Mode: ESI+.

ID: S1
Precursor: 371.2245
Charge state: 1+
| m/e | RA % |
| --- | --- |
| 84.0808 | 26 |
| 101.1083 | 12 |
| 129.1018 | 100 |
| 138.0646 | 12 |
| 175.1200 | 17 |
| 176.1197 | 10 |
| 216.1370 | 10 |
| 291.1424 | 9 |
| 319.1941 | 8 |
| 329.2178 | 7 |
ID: Fragments with one fitting formula: 101.1083 C5H13N2+, 84.0808 C5H10N+. Commonly read as 84.0808 (lysine or pipecolate immonium), though other structures fit. It comes off at 4888 s.

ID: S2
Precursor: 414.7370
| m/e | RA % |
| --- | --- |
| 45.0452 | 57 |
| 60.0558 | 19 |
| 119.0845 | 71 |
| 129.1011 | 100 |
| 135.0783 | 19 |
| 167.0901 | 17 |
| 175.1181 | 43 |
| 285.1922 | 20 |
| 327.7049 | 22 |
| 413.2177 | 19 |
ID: No confident match or formula. It comes off at 4994 s.

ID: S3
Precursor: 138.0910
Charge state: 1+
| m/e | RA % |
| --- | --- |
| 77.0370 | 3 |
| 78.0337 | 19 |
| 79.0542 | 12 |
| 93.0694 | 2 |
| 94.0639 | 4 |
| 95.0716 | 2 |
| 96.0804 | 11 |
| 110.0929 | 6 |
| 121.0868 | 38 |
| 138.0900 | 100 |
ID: Composition C8H12NO+; not identified further. It comes off at 5078 s.

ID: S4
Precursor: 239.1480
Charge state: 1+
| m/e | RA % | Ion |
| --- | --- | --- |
| 44.0494 | 12 |  |
| 45.0341 | 100 | C2H5O+ |
| 59.0501 | 31 | C3H7O+ |
| 69.0685 | 12 |  |
| 84.9597 | 23 |  |
| 89.0581 | 54 |  |
| 193.1238 | 5 |  |
ID: [M+H]+ of C10H22O6; best candidate, uncertain: pentaethylene glycol, OCCOCCOCCOCCOCCO. Likely class: Organooxygen compounds. This scan alone may not settle the call. It comes off at 5270 s.
Ranked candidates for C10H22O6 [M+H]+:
  0.61 pentaethylene glycol, OCCOCCOCCOCCOCCO
  0.39 something else

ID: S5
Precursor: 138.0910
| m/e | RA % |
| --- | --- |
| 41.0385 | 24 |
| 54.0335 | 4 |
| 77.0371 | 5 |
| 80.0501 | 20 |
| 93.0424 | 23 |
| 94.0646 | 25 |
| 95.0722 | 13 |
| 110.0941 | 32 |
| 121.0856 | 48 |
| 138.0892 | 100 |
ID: Fragments with one fitting formula: 94.0646 C6H8N+, 80.0501 C5H6N+, 54.0335 C3H4N+, 41.0385 C3H5+. It comes off at 5271 s.

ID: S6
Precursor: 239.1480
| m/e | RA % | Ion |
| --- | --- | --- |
| 45.0340 | 100 | C2H5O+ |
| 81.0688 | 9 | C6H9+ |
| 84.9605 | 12 |  |
| 89.0613 | 14 |  |
| 96.0883 | 8 |  |
| 194.8884 | 11 |  |
| 206.8853 | 5 |  |
ID: Likely formula C10H22O6 ([M+H]+, ion C10H23O6+). This scan alone may not settle the call. It comes off at 5372 s.
Ranked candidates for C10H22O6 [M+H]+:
  0.46 pentaethylene glycol, OCCOCCOCCOCCOCCO
  0.54 something else

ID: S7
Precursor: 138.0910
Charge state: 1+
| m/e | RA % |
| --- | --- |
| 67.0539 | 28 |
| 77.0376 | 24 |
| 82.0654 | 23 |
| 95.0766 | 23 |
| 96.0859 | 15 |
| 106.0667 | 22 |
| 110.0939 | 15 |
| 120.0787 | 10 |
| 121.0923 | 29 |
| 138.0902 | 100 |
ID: Likely formula C8H11NO ([M+H]+, ion C8H12NO+). It comes off at 5431 s.

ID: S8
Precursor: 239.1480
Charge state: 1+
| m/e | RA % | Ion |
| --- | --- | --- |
| 45.0343 | 100 | C2H5O+ |
| 84.9596 | 10 |  |
| 89.0599 | 15 | C4H9O2+ from *CCOCCO |
ID: Likely pentaethylene glycol, OCCOCCOCCOCCOCCO (C10H22O6, [M+H]+). Likely class: Organooxygen compounds. It comes off at 5476 s.
Ranked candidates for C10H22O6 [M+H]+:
  0.81 pentaethylene glycol, OCCOCCOCCOCCOCCO
  0.19 something else

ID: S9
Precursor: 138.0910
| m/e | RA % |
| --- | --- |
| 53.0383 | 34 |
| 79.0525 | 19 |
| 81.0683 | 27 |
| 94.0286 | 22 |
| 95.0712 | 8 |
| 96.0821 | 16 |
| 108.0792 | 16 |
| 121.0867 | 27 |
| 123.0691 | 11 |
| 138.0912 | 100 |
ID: Composition C8H12NO+; not identified further. This scan alone may not settle the call. It comes off at 5480 s.

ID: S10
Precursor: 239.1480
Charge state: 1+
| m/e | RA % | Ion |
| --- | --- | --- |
| 43.0178 | 31 | C2H3O+ |
| 45.0333 | 100 | C2H5O+ |
| 84.9599 | 77 |  |
| 123.0830 | 17 |  |
| 221.0714 | 36 |  |
ID: [M+H]+ of C10H22O6; best candidate, uncertain: pentaethylene glycol, OCCOCCOCCOCCOCCO. Likely class: Organooxygen compounds. This scan alone may not settle the call. It comes off at 5689 s.
Ranked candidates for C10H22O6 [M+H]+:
  0.61 pentaethylene glycol, OCCOCCOCCOCCOCCO
  0.39 something else

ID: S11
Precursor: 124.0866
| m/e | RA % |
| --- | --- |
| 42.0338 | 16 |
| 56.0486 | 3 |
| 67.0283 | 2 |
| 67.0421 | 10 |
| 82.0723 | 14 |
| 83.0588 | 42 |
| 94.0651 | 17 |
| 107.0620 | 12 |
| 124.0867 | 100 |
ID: Composition C6H10N3+; not identified further. This scan alone may not settle the call. It comes off at 5773 s.

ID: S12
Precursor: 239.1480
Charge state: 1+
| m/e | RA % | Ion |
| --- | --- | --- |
| 45.0338 | 100 | C2H5O+ |
| 85.1013 | 8 | C6H13+ |
| 89.0599 | 28 | C4H9O2+ |
| 109.0615 | 15 |  |
| 220.0371 | 7 |  |
ID: [M+H]+ of C10H22O6; best candidate, uncertain: pentaethylene glycol, OCCOCCOCCOCCOCCO. This scan alone may not settle the call. It comes off at 5776 s.
Ranked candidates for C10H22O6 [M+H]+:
  0.59 pentaethylene glycol, OCCOCCOCCOCCOCCO
  0.41 something else

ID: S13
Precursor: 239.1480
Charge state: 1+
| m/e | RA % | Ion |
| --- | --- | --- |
| 45.0346 | 100 | C2H5O+ |
| 67.0551 | 25 | C5H7+ |
| 89.0571 | 25 |  |
| 97.1012 | 32 | C7H13+ |
| 99.0791 | 12 |  |
| 155.1174 | 26 |  |
| 163.1112 | 10 |  |
| 171.1171 | 12 |  |
| 193.1218 | 23 |  |
| 221.0555 | 10 |  |
ID: [M+H]+ of C10H22O6; best candidate, uncertain: pentaethylene glycol, OCCOCCOCCOCCOCCO. This scan alone may not settle the call. It comes off at 5881 s.
Ranked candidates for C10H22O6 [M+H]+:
  0.59 pentaethylene glycol, OCCOCCOCCOCCOCCO
  0.41 something else

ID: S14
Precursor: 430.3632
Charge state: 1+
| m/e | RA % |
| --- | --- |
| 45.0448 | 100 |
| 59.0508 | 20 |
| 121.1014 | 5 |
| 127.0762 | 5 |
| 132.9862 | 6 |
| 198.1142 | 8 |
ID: Fragments with one fitting formula: 127.0762 C7H11O2+. Ranked ion formulas (unconfirmed): C23H48N3O4+, score 0.35. It comes off at 5894 s.

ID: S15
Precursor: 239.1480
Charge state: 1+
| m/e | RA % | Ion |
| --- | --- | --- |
| 45.0340 | 100 | C2H5O+ |
| 89.0603 | 36 | C4H9O2+ from *CCOCCO |
| 91.0510 | 8 |  |
| 95.0837 | 16 |  |
| 135.0399 | 4 |  |
| 203.1775 | 9 |  |
ID: Likely pentaethylene glycol, OCCOCCOCCOCCOCCO (C10H22O6, [M+H]+). Likely class: Organooxygen compounds. It comes off at 5944 s.
Ranked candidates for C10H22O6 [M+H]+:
  0.75 pentaethylene glycol, OCCOCCOCCOCCOCCO
  0.25 something else

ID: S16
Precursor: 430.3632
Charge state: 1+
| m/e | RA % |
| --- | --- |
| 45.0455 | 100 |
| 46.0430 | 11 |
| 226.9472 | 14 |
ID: Ranked ion formulas (unconfirmed): C23H48N3O4+, score 0.19. It comes off at 6054 s.

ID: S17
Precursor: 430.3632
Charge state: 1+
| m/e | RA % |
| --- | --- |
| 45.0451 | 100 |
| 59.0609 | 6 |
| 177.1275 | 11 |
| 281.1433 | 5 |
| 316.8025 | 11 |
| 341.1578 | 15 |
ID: Fragments with one fitting formula: 59.0609 C2H7N2+. Ranked ion formulas (unconfirmed): C23H48N3O4+, score 0.46. It comes off at 6087 s.

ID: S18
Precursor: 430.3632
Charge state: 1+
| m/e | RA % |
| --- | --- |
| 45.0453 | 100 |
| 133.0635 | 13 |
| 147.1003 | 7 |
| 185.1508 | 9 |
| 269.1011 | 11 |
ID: Ranked ion formulas (unconfirmed): C23H48N3O4+, score 0.38. It comes off at 6123 s.

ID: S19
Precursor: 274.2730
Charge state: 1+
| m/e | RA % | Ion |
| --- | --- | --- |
| 43.0543 | 9 | C3H7+ |
| 56.0487 | 3 | C3H6N+ |
| 57.0712 | 2 |  |
| 71.0859 | 11 | C5H11+ |
| 72.0785 | 10 |  |
| 88.0751 | 10 | C4H10NO+ |
| 106.0849 | 9 | C4H12NO2+ |
| 172.1090 | 9 |  |
| 256.2658 | 3 |  |
| 274.2728 | 100 | C16H36NO2+ (precursor) |
ID: [M+H]+ of C16H35NO2; a weak lead is Lauryldiethanolamine, CCCCCCCCCCCCN(CCO)CCO or something close to it. It comes off at 6137 s.
Ranked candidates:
  0.39 Lauryldiethanolamine, CCCCCCCCCCCCN(CCO)CCO as [M+H]+
  0.20 Palmitic acid, CCCCCCCCCCCCCCCC(=O)O as [M+NH4]+
  0.41 something else

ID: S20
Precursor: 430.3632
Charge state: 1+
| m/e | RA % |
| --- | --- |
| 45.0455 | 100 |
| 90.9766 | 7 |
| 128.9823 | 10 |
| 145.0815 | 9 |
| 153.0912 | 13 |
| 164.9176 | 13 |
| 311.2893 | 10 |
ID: Ranked ion formulas (unconfirmed): C23H48N3O4+, score 0.10. It comes off at 6234 s.

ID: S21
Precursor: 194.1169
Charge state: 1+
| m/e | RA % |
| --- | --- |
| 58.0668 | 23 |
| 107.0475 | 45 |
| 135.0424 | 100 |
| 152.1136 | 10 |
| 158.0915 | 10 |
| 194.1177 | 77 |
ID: Best ion formula, uncertain: C11H16NO2+. The call may need more than this one scan. Much of the strong signal is not assigned to this ion. It comes off at 6294 s.

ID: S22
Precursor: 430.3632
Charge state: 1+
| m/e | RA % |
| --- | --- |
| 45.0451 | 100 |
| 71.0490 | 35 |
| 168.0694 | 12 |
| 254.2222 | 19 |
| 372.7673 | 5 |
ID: Ranked ion formulas (unconfirmed): C23H48N3O4+, score 0.55. If right, neutral C23H47N3O4, [M+H]+. If C23H48N3O4+: fragments: 254.2222 C14H28N3O+, 71.0490 C4H7O+. It comes off at 6323 s.

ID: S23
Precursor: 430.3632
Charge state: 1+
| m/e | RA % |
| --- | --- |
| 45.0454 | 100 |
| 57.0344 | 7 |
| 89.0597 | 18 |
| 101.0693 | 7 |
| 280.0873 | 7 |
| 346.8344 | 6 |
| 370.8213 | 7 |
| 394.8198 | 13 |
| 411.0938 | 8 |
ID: Fragments with one fitting formula: 89.0597 C4H9O2+, 57.0344 C3H5O+. Commonly read as 89.0597 (polyethylene glycol unit), though other structures fit. Ranked ion formulas (unconfirmed): C23H48N3O4+, score 0.24. It comes off at 6354 s.

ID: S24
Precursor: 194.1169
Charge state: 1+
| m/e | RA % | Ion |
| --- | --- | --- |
| 58.0661 | 35 | C3H8N+ |
| 77.0373 | 17 | C6H5+ |
| 107.0468 | 9 |  |
| 135.0438 | 100 | C8H7O2+ (C3H9N lost) |
| 194.1179 | 81 | C11H16NO2+ (precursor) |
ID: [M]+ of C11H16NO2; best candidate, uncertain: (4-carboxyphenyl)methyl-trimethylazanium, C[N+](C)(C)Cc1ccc(C(=O)O)cc1. It comes off at 6364 s.
Ranked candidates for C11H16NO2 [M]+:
  0.57 (4-carboxyphenyl)methyl-trimethylazanium, C[N+](C)(C)Cc1ccc(C(=O)O)cc1
  0.06 (3-carboxyphenyl)methyl-trimethylazanium, C[N+](C)(C)Cc1cccc(C(=O)O)c1
  0.37 something else

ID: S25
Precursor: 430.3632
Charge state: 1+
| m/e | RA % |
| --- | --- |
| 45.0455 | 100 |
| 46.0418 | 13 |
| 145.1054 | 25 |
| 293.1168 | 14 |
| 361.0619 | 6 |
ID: Ranked ion formulas (unconfirmed): C23H48N3O4+, score 0.09. It comes off at 6410 s.

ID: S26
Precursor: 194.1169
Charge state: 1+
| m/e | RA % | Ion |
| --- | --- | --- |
| 58.0648 | 100 | C3H8N+ |
| 58.9091 | 5 |  |
| 107.0487 | 35 | C7H7O+ (C4H9NO lost) |
| 109.0250 | 6 |  |
| 135.0435 | 93 | C8H7O2+ (C3H9N lost) |
| 194.1156 | 46 | C11H16NO2+ (precursor) |
ID: [M]+ of C11H16NO2; best candidate, uncertain: (4-carboxyphenyl)methyl-trimethylazanium, C[N+](C)(C)Cc1ccc(C(=O)O)cc1. It comes off at 6457 s.
Ranked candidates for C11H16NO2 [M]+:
  0.57 (4-carboxyphenyl)methyl-trimethylazanium, C[N+](C)(C)Cc1ccc(C(=O)O)cc1
  0.06 (3-carboxyphenyl)methyl-trimethylazanium, C[N+](C)(C)Cc1cccc(C(=O)O)c1
  0.37 something else

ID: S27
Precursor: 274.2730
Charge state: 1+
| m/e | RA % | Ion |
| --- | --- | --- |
| 42.0331 | 4 | C2H4N+ |
| 62.0602 | 6 | C2H8NO+ |
| 88.0745 | 23 | C4H10NO+ |
| 102.0883 | 4 |  |
| 106.0849 | 11 | C4H12NO2+ |
| 230.1823 | 8 |  |
| 274.2733 | 100 | C16H36NO2+ (precursor) |
ID: [M+H]+ of C16H35NO2; a weak lead is Lauryldiethanolamine, CCCCCCCCCCCCN(CCO)CCO or something close to it. It comes off at 6498 s.
Ranked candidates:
  0.30 Palmitic acid, CCCCCCCCCCCCCCCC(=O)O as [M+NH4]+
  0.30 Lauryldiethanolamine, CCCCCCCCCCCCN(CCO)CCO as [M+H]+
  0.40 something else

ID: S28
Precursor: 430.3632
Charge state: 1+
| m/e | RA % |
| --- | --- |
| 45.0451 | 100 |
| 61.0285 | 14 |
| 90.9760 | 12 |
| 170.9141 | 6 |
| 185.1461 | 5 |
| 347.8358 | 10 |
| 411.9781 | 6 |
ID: Fragments with one fitting formula: 61.0285 C2H5O2+. Ranked ion formulas (unconfirmed): C23H48N3O4+, score 0.11. It comes off at 6556 s.

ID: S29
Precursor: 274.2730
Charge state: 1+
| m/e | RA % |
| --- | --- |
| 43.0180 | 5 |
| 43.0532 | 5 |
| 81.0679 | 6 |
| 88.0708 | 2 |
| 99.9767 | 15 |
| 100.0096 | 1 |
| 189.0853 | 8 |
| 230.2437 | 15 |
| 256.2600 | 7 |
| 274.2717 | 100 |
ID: Best ion formula, uncertain: C16H36NO2+. It comes off at 6565 s.

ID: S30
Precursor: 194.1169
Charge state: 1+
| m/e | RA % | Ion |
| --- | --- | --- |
| 58.0660 | 49 | C3H8N+ |
| 107.0474 | 43 |  |
| 135.0443 | 100 | C8H7O2+ (C3H9N lost) |
| 194.1163 | 8 | C11H16NO2+ (precursor) |
ID: [M]+ of C11H16NO2; best candidate, uncertain: (4-carboxyphenyl)methyl-trimethylazanium, C[N+](C)(C)Cc1ccc(C(=O)O)cc1. It comes off at 6587 s.
Ranked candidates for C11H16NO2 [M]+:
  0.58 (4-carboxyphenyl)methyl-trimethylazanium, C[N+](C)(C)Cc1ccc(C(=O)O)cc1
  0.06 (3-carboxyphenyl)methyl-trimethylazanium, C[N+](C)(C)Cc1cccc(C(=O)O)c1
  0.36 something else

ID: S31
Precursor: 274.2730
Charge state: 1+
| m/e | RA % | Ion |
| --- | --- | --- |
| 41.0393 | 15 | C3H5+ |
| 43.0547 | 20 | C3H7+ |
| 45.0339 | 6 | C2H5O+ |
| 70.0631 | 16 |  |
| 71.0866 | 11 | C5H11+ |
| 83.0849 | 6 | C6H11+ |
| 106.0862 | 13 | C4H12NO2+ |
| 133.0625 | 4 |  |
| 256.2620 | 6 | C16H34NO+ (H2O lost) |
| 274.2718 | 100 | C16H36NO2+ (precursor) |
ID: Likely formula C16H35NO2 ([M+H]+, ion C16H36NO2+). It comes off at 6599 s.
Ranked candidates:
  0.18 Lauryldiethanolamine, CCCCCCCCCCCCN(CCO)CCO as [M+H]+
  0.07 Palmitic acid, CCCCCCCCCCCCCCCC(=O)O as [M+NH4]+
  0.75 something else

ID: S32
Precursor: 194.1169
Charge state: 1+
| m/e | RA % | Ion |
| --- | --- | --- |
| 58.0637 | 18 |  |
| 59.0719 | 6 |  |
| 107.0501 | 5 | C7H7O+ (C4H9NO lost) |
| 109.0994 | 17 |  |
| 135.0430 | 100 | C8H7O2+ (C3H9N lost) |
ID: [M]+ of C11H16NO2; best candidate, uncertain: (4-carboxyphenyl)methyl-trimethylazanium, C[N+](C)(C)Cc1ccc(C(=O)O)cc1. It comes off at 6645 s.
Ranked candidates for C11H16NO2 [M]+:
  0.57 (4-carboxyphenyl)methyl-trimethylazanium, C[N+](C)(C)Cc1ccc(C(=O)O)cc1
  0.06 (3-carboxyphenyl)methyl-trimethylazanium, C[N+](C)(C)Cc1cccc(C(=O)O)c1
  0.37 something else

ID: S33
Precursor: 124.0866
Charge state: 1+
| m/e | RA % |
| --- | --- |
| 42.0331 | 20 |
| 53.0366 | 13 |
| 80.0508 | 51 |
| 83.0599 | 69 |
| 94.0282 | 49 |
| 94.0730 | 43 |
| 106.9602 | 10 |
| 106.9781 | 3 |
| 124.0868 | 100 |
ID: Composition C6H10N3+; not identified further. It comes off at 6661 s.

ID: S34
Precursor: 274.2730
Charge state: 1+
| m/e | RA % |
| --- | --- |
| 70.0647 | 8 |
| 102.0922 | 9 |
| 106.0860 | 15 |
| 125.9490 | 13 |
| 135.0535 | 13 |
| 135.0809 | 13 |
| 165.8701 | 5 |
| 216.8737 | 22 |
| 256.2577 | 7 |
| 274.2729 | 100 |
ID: Best ion formula, uncertain: C16H36NO2+. It comes off at 6664 s.

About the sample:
Organism or sample type: Homo sapiens
Mass spectrometer: 6545 Q-TOF LC/MS
Dataset: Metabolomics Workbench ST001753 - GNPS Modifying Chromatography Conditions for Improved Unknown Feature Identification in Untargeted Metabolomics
